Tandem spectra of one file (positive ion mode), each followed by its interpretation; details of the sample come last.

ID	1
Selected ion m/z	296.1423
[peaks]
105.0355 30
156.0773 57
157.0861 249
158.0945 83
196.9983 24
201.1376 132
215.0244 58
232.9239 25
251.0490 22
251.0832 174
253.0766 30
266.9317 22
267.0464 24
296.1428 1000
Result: Composition C14H22N3O2S+; not identified further. tR 1.6 min.

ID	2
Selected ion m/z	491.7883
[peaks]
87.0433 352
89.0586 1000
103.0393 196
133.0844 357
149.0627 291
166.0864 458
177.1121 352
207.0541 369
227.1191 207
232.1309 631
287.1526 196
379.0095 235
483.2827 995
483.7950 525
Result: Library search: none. No confident formula. Fragments with one fitting formula: 103.0393 C4H7O3+, 87.0433 C4H7O2+. tR 3.3 min.

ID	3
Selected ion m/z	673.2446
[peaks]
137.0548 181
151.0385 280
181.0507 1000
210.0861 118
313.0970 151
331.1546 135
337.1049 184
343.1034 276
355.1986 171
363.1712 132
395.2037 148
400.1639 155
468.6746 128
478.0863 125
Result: Ion formula probably C34H41O14+. A better scan would help confirm this. tR 3.4 min.

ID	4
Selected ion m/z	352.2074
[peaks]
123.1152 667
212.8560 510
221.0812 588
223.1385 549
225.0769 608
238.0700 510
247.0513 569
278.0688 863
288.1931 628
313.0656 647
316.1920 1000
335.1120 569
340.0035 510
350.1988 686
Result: Ion formula probably C17H31NNaO5+. This ion alone may not settle the call. tR 3.7 min.

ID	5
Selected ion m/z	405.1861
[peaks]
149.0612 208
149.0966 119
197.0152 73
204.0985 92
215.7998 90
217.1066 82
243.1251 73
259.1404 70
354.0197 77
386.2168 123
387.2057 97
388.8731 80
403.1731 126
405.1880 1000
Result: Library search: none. No confident formula. Fragments with one fitting formula: 149.0966 C10H13O+. tR 3.8 min.

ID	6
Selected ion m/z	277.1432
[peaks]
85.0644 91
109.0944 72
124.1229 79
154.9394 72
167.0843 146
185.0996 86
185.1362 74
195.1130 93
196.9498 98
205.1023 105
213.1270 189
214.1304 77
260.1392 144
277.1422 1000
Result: Composition C16H21O4+; not identified further. tR 4.4 min.

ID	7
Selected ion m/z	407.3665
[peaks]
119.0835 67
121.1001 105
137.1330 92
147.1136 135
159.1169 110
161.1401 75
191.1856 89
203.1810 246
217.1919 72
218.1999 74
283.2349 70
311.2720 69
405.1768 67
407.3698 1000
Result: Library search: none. No confident formula. Fragments with one fitting formula: 161.1401 C6H17N4O+, 159.1169 C12H15+, 137.1330 C10H17+, 121.1001 C9H13+. tR 9.0 min.

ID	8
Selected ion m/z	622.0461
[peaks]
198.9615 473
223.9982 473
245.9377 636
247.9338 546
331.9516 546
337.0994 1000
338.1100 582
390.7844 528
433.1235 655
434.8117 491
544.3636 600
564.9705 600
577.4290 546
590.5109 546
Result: Reads as inorganic or metal-containing ion. Estimated probability 0.65. tR 12.9 min.

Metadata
Organism or sample type: Homo sapiens
Acquired on: maXis
Material: feces
Data set: Danone fermentation study
